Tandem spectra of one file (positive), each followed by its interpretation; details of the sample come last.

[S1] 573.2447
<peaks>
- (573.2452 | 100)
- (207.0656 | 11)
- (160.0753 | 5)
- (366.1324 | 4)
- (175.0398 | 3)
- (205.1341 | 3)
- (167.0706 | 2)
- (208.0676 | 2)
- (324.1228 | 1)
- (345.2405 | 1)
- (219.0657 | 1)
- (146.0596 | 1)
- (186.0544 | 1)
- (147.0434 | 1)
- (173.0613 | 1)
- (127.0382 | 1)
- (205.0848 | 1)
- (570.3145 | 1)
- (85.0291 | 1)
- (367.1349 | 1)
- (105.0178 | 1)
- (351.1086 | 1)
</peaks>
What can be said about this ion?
Likely formula C29H36N2O10 ([M+H]+, ion C29H37N2O10+). RT 2.4 min.
Peak assignments: 85.0291: C4H5O2+; 105.0178: C3H5O4+; 127.0382: C6H7O3+; 146.0596: C9H8NO+; 147.0434: C9H7O2+; 160.0753: C10H10NO+; 167.0706: C9H11O3+; 175.0398: C10H7O3+; 186.0544: C11H8NO2+; 205.1341: C12H17N2O+; 207.0656: C11H11O4+; 219.0657: C12H11O4+; 324.1228: C19H18NO4+; 351.1086: C17H19O8+; 366.1324: C18H22O8+•; 573.2452: C29H37N2O10+ precursor

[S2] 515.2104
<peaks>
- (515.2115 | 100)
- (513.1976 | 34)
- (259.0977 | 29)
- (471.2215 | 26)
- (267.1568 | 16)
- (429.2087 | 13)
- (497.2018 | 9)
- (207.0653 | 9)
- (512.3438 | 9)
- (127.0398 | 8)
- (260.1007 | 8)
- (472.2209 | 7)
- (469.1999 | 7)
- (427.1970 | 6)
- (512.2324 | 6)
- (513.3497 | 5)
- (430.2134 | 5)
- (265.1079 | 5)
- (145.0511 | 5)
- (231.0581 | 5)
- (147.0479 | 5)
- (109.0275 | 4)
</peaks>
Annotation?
The ion is C22H36NaO12+. RT 2.5 min.
Peak assignments: 109.0275: C6H5O2+; 127.0398: C6H7O3+; 207.0653: C11H11O4+; 259.0977: C15H15O4+; 265.1079: C14H17O5+; 267.1568: C13H24NaO4+; 427.1970: C21H31O9+ loss of CH5NaO3; 429.2087: C19H34NaO9+ loss of C3H2O3; 471.2215: C21H36NaO10+ loss of CO2; 497.2018: C22H34NaO11+ loss of H2O; 515.2115: C22H36NaO12+ precursor

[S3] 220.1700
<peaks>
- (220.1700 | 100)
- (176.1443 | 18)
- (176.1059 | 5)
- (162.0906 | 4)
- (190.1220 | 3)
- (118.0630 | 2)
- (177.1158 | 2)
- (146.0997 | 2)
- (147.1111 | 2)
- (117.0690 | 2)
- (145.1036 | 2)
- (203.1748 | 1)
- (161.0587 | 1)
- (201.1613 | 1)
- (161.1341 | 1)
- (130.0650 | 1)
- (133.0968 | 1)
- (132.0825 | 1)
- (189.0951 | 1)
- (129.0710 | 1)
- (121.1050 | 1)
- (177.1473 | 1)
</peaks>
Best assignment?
The ion is C14H22NO+. This scan alone may not settle the call. RT 2.5 min.
Peak assignments: 117.0690: C9H9+; 162.0906: C10H12NO+ loss of C4H10; 176.1443: C12H18N+ loss of C2H4O; 177.1158: C11H15NO+•; 190.1220: C12H16NO+ loss of C2H6; 220.1700: C14H22NO+ precursor

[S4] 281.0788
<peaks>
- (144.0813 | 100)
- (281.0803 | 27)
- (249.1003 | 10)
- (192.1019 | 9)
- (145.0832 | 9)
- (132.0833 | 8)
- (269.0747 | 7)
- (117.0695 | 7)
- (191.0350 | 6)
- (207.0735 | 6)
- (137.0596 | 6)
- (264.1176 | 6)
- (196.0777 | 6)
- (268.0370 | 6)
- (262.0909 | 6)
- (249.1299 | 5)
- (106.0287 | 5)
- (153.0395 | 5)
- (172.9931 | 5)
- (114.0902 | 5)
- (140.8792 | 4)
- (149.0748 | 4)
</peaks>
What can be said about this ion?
Tentative composition C15H14NaO4+. This scan alone may not settle the call. Some main peaks are unassigned, so the spectrum may be mixed. RT 2.5 min.

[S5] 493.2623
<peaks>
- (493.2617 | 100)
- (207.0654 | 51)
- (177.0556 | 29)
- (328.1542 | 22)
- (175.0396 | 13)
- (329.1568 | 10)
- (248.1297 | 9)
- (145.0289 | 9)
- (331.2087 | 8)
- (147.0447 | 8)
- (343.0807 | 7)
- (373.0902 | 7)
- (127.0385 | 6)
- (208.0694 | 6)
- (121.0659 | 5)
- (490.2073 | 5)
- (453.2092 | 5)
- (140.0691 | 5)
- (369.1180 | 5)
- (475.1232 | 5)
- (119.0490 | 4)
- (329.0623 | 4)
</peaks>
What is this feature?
Precursor loses C6H10O5 to 331.2087. RT 2.5 min.

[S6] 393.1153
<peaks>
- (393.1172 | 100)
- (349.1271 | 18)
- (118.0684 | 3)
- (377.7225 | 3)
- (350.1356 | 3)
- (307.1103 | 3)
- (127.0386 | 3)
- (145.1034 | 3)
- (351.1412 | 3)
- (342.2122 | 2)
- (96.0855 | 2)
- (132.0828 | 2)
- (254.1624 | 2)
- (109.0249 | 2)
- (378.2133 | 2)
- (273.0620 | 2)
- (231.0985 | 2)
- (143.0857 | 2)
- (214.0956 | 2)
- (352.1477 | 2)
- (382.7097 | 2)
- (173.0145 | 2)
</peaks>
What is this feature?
Tentative composition C17H22NaO9+. This scan alone may not settle the call. RT 2.6 min.

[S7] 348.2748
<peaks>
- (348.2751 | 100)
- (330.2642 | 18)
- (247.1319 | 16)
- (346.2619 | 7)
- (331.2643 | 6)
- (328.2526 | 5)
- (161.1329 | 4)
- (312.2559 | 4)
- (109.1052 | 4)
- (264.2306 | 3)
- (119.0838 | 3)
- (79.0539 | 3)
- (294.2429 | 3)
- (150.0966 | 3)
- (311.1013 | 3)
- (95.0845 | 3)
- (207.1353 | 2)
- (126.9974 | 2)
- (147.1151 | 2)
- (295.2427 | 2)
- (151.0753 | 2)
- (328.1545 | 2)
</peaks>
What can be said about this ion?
Tentative composition C18H38NO5+. RT 2.6 min.

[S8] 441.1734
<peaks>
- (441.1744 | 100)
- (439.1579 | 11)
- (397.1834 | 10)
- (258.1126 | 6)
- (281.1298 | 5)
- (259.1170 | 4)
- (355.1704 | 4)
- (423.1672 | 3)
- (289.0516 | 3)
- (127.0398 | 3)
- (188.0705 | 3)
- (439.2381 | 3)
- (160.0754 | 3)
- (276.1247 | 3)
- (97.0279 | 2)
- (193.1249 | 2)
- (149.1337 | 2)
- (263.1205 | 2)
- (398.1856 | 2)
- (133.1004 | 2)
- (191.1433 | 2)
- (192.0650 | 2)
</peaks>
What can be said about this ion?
Tentative composition C19H30NaO10+. This scan alone may not settle the call. RT 2.6 min.

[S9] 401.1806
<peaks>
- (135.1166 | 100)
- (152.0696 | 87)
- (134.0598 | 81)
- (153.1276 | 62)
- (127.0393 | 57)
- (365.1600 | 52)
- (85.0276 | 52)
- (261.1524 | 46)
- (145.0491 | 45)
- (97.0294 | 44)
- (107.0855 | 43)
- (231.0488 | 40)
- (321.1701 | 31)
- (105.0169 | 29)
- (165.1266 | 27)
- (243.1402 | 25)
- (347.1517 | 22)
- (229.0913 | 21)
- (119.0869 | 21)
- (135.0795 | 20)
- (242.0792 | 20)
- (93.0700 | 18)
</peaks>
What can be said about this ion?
Tentative composition C19H29O9+. This scan alone may not settle the call. RT 2.6 min.
Peak assignments: 85.0276: C4H5O2+; 93.0700: C7H9+; 97.0294: C5H5O2+; 107.0855: C8H11+; 127.0393: C6H7O3+; 135.1166: C10H15+; 145.0491: C6H9O4+; 153.1276: C10H17O+; 229.0913: C7H17O8+; 242.0792: C11H14O6+•; 321.1701: C18H25O5+ loss of CH4O4; 365.1600: C19H25O7+ loss of 2 H2O

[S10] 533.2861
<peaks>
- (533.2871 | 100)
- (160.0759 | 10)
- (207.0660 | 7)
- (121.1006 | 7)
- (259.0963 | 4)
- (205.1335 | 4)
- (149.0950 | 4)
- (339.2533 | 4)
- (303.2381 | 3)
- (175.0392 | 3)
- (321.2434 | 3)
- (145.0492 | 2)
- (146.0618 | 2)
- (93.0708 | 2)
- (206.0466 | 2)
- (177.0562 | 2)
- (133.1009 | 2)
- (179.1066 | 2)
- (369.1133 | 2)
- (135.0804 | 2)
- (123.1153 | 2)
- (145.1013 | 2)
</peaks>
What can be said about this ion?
Tentative composition C28H41N2O8+. RT 2.6 min.
Peak assignments: 93.0708: C7H9+; 121.1006: C9H13+; 133.1009: C10H13+; 135.0804: C9H11O+; 145.0492: C6H9O4+; 145.1013: C11H13+; 160.0759: C10H10NO+; 175.0392: C10H7O3+; 179.1066: C11H15O2+; 205.1335: C12H17N2O+; 207.0660: C11H11O4+; 259.0963: C15H15O4+; 321.2434: C20H33O3+; 339.2533: C20H35O4+; 533.2871: C28H41N2O8+ precursor

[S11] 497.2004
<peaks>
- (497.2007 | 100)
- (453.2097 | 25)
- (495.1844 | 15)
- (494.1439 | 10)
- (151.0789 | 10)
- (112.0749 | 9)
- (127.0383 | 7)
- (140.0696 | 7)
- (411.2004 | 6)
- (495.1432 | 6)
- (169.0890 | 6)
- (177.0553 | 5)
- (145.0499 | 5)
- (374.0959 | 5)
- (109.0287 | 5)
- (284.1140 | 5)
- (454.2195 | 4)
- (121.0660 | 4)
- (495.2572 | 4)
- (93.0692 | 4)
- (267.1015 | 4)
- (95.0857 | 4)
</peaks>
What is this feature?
Tentative composition C22H34NaO11+. This scan alone may not settle the call. RT 2.6 min.

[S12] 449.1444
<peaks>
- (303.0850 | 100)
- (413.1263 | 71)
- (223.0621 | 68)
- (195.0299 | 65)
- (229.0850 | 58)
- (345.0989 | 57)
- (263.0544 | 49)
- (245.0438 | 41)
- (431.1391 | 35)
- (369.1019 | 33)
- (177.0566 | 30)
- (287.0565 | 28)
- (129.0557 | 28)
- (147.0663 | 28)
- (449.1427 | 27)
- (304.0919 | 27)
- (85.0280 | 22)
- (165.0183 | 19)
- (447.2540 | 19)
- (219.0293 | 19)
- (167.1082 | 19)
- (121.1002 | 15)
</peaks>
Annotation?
Likely formula C22H24O10 ([M+H]+, ion C22H25O10+). RT 2.7 min.

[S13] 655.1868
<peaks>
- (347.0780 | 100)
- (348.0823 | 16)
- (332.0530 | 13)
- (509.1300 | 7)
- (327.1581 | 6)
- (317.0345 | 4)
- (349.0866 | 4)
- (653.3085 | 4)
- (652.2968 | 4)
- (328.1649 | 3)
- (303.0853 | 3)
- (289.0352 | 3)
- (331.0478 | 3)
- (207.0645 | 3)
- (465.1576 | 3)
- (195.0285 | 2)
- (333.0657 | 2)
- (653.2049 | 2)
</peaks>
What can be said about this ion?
The ion is C29H35O17+. RT 2.8 min.

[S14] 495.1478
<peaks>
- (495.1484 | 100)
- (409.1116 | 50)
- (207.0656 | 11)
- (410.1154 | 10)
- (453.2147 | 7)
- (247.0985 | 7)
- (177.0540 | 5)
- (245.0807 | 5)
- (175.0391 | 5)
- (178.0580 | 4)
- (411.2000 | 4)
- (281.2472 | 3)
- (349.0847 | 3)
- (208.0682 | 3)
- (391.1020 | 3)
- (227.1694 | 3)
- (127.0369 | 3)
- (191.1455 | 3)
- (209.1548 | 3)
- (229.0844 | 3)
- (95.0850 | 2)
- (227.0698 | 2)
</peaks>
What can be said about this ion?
Tentatively COc1cc(C=CC(=O)OCC2OC(OC(C)(C)C(=O)O)C(O)C(O)C2O)cc(OC)c1O or a related isomer (C21H28O12, [M+Na]+). RT 2.8 min.
Chance of each structure for C21H28O12 [M+Na]+: COc1cc(C=CC(=O)OCC2OC(OC(C)(C)C(=O)O)C(O)C(O)C2O)cc(OC)c1O, p=60%; something else, p=40%
Peak assignments: 95.0850: C7H11+; 127.0369: C4H8NaO3+; 175.0391: C10H7O3+; 177.0540: C10H9O3+; 207.0656: C11H11O4+; 209.1548: C13H21O2+; 227.0698: C14H11O3+; 229.0844: C12H14NaO3+; 245.0807: C14H13O4+; 409.1116: C17H22NaO10+ loss of C4H6O2; 495.1484: C21H28NaO12+ precursor

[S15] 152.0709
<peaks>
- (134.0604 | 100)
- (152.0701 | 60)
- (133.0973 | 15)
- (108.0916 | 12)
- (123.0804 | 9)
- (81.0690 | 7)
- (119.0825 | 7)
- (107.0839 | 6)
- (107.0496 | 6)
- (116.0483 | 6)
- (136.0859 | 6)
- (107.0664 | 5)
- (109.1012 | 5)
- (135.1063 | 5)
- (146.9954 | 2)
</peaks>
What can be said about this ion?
Likely formula C8H9NO2 ([M+H]+, ion C8H10NO2+). This scan alone may not settle the call. RT 2.9 min.
Peak assignments: 81.0690: C6H9+ loss of C2HNO2; 107.0496: C7H7O+ loss of CH3NO; 134.0604: C8H8NO+ loss of H2O; 152.0701: C8H10NO2+ precursor

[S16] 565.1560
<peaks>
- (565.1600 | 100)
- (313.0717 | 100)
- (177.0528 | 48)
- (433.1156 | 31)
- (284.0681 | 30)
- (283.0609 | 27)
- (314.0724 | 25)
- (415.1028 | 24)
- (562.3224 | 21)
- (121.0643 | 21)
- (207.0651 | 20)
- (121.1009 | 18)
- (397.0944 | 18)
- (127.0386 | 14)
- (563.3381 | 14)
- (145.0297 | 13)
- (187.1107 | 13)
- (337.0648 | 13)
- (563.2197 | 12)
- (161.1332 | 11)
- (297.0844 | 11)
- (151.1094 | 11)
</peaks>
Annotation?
Low-mass fragments fit 161.1332 C12H17+, 121.1009 C9H13+. RT 2.9 min.

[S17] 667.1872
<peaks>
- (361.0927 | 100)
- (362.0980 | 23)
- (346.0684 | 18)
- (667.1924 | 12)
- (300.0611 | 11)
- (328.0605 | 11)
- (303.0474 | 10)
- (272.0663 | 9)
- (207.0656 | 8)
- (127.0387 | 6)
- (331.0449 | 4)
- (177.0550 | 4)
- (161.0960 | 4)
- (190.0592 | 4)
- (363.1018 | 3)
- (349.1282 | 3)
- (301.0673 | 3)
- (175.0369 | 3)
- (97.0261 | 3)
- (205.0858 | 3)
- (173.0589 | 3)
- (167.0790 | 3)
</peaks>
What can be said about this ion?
Tentatively COc1cc(-c2cc(=O)c3c(O)c(OC)c(O)c(OC)c3o2)ccc1OC1OC(COC(=O)CC(C)(O)CC(=O)O)C(O)C(O)C1O or a related isomer (C30H34O17, [M+H]+). RT 2.9 min.
Chance of each structure for C30H34O17 [M+H]+: COc1cc(-c2cc(=O)c3c(O)c(OC)c(OC4OC(COC(=O)CC(C)(O)CC(=O)O)C(O)C(O)C4O)c(OC)c3o2)ccc1O, p=13%; COc1cc(-c2cc(=O)c3c(O)c(OC)c(O)c(OC)c3o2)ccc1OC1OC(COC(=O)CC(C)(O)CC(=O)O)C(O)C(O)C1O, p=9%; COc1cc(-c2cc(=O)c3c(O)c(OC)c(OC4OC(COC(=O)CC(C)(O)CC(=O)O)C(O)C(O)C4O)cc3o2)cc(OC)c1O (in silico), p=7%; something else, p=71%
Peak assignments: 127.0387: C6H7O3+; 207.0656: C11H11O4+; 331.0449: C16H11O8+; 346.0684: C17H14O8+•; 361.0927: C18H17O8+; 667.1924: C30H35O17+ precursor

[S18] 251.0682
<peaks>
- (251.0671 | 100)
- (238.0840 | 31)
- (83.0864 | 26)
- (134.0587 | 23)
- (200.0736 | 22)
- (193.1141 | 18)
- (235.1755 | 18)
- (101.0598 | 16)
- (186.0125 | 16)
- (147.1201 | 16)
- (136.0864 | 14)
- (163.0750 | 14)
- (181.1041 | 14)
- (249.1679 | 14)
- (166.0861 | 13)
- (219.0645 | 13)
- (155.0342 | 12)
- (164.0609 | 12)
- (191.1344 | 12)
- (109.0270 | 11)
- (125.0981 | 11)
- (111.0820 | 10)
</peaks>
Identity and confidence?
Low-mass fragments fit 155.0342 C7H7O4+, 101.0598 C5H9O2+. RT 2.9 min.

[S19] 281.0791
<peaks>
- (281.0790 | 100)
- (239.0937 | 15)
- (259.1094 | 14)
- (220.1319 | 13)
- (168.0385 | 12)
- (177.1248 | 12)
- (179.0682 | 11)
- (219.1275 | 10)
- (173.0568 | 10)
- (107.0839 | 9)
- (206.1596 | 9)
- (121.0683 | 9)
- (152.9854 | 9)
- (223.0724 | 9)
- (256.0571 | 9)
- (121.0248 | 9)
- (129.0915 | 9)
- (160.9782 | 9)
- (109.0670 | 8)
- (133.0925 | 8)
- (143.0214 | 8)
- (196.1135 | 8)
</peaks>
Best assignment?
Tentative composition C15H14NaO4+. This scan alone may not settle the call. RT 2.9 min.

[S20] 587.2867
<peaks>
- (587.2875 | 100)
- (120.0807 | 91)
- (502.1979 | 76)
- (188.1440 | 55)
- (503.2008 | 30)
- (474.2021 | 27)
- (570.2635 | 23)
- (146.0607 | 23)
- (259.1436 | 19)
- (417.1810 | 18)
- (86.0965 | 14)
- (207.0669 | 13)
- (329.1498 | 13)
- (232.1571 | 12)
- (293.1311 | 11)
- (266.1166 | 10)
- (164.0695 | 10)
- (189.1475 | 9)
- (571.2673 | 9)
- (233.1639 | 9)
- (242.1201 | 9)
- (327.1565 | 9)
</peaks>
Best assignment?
Likely formula C33H38N4O6 ([M+H]+, ion C33H39N4O6+). Class: Carboxylic acids and derivatives. RT 2.9 min.
Peak assignments: 86.0965: C5H12N+; 120.0807: C8H10N+; 146.0607: C9H8NO+; 164.0695: C7H8N4O+•; 188.1440: C13H18N+; 207.0669: C12H7N4+; 232.1571: C14H20N2O+•; 259.1436: C15H19N2O2+; 266.1166: C15H14N4O+•; 327.1565: C15H23N2O6+; 329.1498: C18H21N2O4+; 417.1810: C25H25N2O4+; 474.2021: C27H28N3O5+; 502.1979: C28H28N3O6+ loss of C5H11N; 587.2875: C33H39N4O6+ precursor

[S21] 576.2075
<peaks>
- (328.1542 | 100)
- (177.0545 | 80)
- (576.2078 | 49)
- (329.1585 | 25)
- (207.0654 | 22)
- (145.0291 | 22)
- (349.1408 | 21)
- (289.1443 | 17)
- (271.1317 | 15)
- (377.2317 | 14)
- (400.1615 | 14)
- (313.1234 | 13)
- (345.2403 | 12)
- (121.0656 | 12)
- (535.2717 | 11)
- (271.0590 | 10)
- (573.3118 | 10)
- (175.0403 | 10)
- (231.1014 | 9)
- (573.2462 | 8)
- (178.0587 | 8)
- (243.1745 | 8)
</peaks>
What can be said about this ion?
Likely formula C28H33NO12 ([M+H]+, ion C28H34NO12+). RT 2.9 min.
Peak assignments: 121.0656: C8H9O+; 145.0291: C9H5O2+; 177.0545: C10H9O3+; 207.0654: C11H11O4+; 231.1014: C14H15O3+; 243.1745: C17H23O+; 289.1443: C17H21O4+; 313.1234: C22H17O2+; 328.1542: C19H22NO4+; 400.1615: C18H26NO9+; 576.2078: C28H34NO12+ precursor

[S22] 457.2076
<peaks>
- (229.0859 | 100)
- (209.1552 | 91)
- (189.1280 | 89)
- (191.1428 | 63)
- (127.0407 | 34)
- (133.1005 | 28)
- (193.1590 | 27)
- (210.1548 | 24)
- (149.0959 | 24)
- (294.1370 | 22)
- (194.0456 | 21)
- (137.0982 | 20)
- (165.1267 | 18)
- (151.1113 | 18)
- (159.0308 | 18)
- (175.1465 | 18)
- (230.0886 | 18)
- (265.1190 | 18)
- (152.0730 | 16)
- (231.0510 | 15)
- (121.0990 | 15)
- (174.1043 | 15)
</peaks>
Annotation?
Likely formula C22H32O10 ([M+H]+, ion C22H33O10+). This scan alone may not settle the call. RT 3.0 min.
Chance of each structure for C22H32O10 [M+H]+: CC1=CC(=O)CC(C)(C)C1C=CC(C)OC1OC(COC(=O)CC(=O)O)C(O)C(O)C1O (in silico), p=14%; something else, p=86%
Peak assignments: 133.1005: C10H13+; 149.0959: C10H13O+; 151.1113: C10H15O+; 165.1267: C11H17O+; 174.1043: C12H14O+•; 189.1280: C13H17O+; 191.1428: C13H19O+; 193.1590: C13H21O+; 229.0859: C14H13O3+; 231.0510: C9H11O7+

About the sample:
Source: Citrus sinensis
MS platform: maXis 4G
Preparation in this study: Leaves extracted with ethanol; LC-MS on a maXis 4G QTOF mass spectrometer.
Extract: ethanol
Material: leaf
Method: maXis 4G LC-MS
Study: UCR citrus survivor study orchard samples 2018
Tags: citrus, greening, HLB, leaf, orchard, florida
